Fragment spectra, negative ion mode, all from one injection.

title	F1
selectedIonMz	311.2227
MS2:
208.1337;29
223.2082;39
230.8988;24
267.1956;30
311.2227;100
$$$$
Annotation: Ion formula probably C18H31O4-. A better scan would help confirm this. The spectrum may be mixed. It comes off at 885 s. Energy setting: 30.

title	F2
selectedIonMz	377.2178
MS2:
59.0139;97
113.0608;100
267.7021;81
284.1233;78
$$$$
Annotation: Ion formula probably C18H33O8-. A better scan would help confirm this. Confidence 0.86. The spectrum may be mixed. It comes off at 886 s. Energy setting: 30.
Assigned peaks: 59.0139: C2H3O2-; 113.0608: C6H9O2-

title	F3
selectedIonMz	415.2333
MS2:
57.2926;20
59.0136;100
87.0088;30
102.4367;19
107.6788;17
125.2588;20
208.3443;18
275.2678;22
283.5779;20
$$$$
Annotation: Ion formula probably C21H35O8-. Some main peaks are unassigned, so the spectrum may be mixed. The spectrum may be mixed. It comes off at 887 s. Energy setting: 30.

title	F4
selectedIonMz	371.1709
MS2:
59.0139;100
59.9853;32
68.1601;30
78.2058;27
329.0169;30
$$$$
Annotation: Ion formula probably C18H27O8-. Confidence 0.64. The spectrum may be mixed. It comes off at 887 s. Energy setting: 30.
Assigned peaks: 59.0139: C2H3O2-

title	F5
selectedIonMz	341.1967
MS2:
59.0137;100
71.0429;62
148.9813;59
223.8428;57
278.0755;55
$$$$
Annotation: Ion formula probably C18H29O6-. A better scan would help confirm this. The spectrum may be mixed. It comes off at 887 s. Energy setting: 30.

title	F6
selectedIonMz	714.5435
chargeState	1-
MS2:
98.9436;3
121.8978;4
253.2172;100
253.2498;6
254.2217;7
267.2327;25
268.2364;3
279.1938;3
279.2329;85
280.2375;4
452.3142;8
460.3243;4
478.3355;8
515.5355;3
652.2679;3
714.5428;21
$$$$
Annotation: C40H77NO7P-; most likely C40H78NO7P as [M-H]-. No structure assigned. Confidence 0.98. It comes off at 888 s. Energy setting: 30.
Assigned peaks: 253.2172: C16H29O2-; 267.2327: C17H31O2-; 279.2329: C18H31O2-; 452.3142: C22H47NO6P-; 714.5428: C40H77NO7P- precursor

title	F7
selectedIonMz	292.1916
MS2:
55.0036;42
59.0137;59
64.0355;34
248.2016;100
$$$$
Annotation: C17H26NO3-; most likely C17H27NO3 as [M-H]-. No structure assigned. Confidence 0.72. It comes off at 889 s. Energy setting: 30.
Assigned peaks: 59.0137: C2H3O2-; 248.2016: C16H26NO-

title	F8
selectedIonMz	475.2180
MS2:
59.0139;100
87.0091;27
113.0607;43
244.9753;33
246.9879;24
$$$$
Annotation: Ion formula probably C22H35O11-. A better scan would help confirm this. Confidence 0.77. The spectrum may be mixed. It comes off at 889 s. Energy setting: 30.
Assigned peaks: 59.0139: C2H3O2-; 87.0091: C3H3O3-; 113.0607: C6H9O2-

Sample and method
Organism: Caenorhabditis elegans
Acquired on: Thermo Orbitrap ID-X Tribrid
Method: negative mode lipidomics, C18
Medium: NGM plates with OP50, 51 mM NaCl
Time: day 1 adult
Genotype: wild type
Material: whole worms (day 1 adults)
Sample: sample source: C.Elegans tissue
Title: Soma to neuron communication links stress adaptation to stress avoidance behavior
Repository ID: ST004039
